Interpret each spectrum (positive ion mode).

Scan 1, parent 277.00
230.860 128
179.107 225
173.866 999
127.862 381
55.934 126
Likely inorganic or metal-containing ion. A better scan would help confirm this. Elutes at 0.3 min.

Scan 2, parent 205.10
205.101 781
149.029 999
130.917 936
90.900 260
Likely inorganic or metal-containing ion. A better scan would help confirm this. Elutes at 0.3 min.

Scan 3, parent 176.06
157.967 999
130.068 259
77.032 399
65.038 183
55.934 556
Likely inorganic or metal-containing ion. A better scan would help confirm this. Elutes at 0.4 min.

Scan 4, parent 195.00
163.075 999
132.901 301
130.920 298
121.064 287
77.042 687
Likely inorganic or metal-containing ion. A better scan would help confirm this. Elutes at 0.3 min.

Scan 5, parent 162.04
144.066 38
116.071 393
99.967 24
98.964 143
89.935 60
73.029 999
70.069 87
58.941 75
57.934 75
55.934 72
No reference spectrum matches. Formula: undetermined. Small ions: 73.029 C3H5O2+. Elutes at 0.3 min.

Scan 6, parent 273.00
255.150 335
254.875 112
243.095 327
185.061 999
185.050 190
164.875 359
Likely inorganic or metal-containing ion. A better scan would help confirm this. Elutes at 0.3 min.

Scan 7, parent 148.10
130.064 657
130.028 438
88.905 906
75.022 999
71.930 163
Likely inorganic or metal-containing ion. A better scan would help confirm this. Elutes at 0.3 min.

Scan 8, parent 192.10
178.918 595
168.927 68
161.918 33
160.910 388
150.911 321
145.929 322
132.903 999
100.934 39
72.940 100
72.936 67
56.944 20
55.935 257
Likely inorganic or metal-containing ion. Elutes at 0.3 min.

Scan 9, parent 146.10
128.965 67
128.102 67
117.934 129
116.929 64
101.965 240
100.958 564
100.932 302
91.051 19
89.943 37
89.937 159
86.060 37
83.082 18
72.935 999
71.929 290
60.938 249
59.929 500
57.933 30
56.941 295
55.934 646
Likely inorganic or metal-containing ion. Elutes at 0.3 min.

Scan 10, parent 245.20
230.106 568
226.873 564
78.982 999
Likely inorganic or metal-containing ion. A better scan would help confirm this. Elutes at 0.3 min.

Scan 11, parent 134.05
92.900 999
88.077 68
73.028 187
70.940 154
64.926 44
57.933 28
Likely inorganic or metal-containing ion. A better scan would help confirm this. Elutes at 0.3 min.

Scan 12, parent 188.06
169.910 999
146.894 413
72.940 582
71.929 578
Likely inorganic or metal-containing ion. A better scan would help confirm this. Elutes at 0.4 min.

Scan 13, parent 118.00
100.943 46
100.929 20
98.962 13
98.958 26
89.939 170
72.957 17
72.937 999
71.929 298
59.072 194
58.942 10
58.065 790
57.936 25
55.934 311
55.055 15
Likely inorganic or metal-containing ion. Elutes at 0.3 min.

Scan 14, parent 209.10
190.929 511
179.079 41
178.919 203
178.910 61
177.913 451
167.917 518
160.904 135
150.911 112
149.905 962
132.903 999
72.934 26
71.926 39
Likely inorganic or metal-containing ion. Elutes at 0.3 min.

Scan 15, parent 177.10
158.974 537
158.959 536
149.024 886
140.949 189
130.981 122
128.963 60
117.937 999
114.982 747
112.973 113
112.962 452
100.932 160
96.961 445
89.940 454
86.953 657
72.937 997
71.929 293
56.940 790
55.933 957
Likely inorganic or metal-containing ion. Elutes at 0.3 min.

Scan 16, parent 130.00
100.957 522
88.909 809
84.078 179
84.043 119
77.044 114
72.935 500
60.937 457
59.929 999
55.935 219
Likely inorganic or metal-containing ion. Elutes at 0.3 min.

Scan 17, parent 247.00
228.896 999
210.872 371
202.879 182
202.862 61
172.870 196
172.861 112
Likely inorganic or metal-containing ion. Elutes at 0.3 min.

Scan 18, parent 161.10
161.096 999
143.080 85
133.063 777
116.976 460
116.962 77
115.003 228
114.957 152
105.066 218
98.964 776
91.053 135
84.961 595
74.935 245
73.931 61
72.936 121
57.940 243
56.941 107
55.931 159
Likely inorganic or metal-containing ion. A better scan would help confirm this. Elutes at 0.3 min.

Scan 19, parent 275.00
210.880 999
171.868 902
Likely inorganic or metal-containing ion. A better scan would help confirm this. Elutes at 0.3 min.

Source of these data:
Organism: Mus musculus
Mass spectrometer: ABI Sciex 5600 TripleTOF
Treatment: none (chow diet)
Genotype: Ahr heterozygous (Ahr+/-)
Material: serum
Sample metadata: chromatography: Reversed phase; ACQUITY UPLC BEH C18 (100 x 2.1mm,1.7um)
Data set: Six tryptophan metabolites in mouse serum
